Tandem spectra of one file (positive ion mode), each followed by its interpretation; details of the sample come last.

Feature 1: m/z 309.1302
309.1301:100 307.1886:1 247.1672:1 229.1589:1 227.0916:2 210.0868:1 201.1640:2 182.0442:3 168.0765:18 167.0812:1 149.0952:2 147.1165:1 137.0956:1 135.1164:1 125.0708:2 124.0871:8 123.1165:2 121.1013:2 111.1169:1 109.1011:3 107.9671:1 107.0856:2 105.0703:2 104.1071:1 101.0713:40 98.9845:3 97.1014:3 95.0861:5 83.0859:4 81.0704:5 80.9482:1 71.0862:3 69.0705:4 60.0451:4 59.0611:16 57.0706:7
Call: Small ions: 124.0871 C6H10N3+, 123.1165 C9H15+, 121.1013 C9H13+, 109.1011 C8H13+, 107.0856 C8H11+, 101.0713 C4H9N2O+, 97.1014 C7H13+, 95.0861 C7H11+, 83.0859 C6H11+, 81.0704 C6H9+, 71.0862 C5H11+, 69.0705 C5H9+, 60.0451 C2H6NO+, 59.0611 C2H7N2+. Formula: undetermined. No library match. tR 14.9 min.

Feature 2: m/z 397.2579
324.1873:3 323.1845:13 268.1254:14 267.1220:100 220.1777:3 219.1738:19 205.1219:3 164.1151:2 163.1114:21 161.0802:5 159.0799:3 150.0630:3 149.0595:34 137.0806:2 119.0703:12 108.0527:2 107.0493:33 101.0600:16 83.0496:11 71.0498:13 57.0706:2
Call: Small ions: 119.0703 C5H11O3+, 107.0493 C7H7O+, 101.0600 C5H9O2+, 83.0496 C5H7O+, 71.0498 C4H7O+. Formula: undetermined. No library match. tR 14.9 min.

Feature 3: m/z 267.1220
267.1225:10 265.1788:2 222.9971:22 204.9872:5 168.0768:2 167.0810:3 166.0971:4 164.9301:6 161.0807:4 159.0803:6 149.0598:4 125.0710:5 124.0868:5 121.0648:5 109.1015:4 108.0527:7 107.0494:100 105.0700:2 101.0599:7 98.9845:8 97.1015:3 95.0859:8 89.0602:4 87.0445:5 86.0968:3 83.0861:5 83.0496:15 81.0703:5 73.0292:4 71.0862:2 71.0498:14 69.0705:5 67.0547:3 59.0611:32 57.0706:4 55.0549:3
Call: Small ions: 107.0494 C7H7O+, 101.0599 C5H9O2+, 95.0859 C7H11+, 83.0496 C5H7O+, 81.0703 C6H9+, 71.0498 C4H7O+, 59.0611 C2H7N2+. Formula: undetermined. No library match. tR 14.9 min.

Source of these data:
Species: Nostoc punctiforme
Acquired on: Q Exactive
Preparation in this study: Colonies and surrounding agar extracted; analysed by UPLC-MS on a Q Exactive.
Sample metadata: medium: BG110 agar (no nitrogen); strain: ATCC 29133 (PCC 73102); genotype: pks2 knockout; extract: colony and surrounding agar
Title: Nostoc punctiforme ATCC 29133
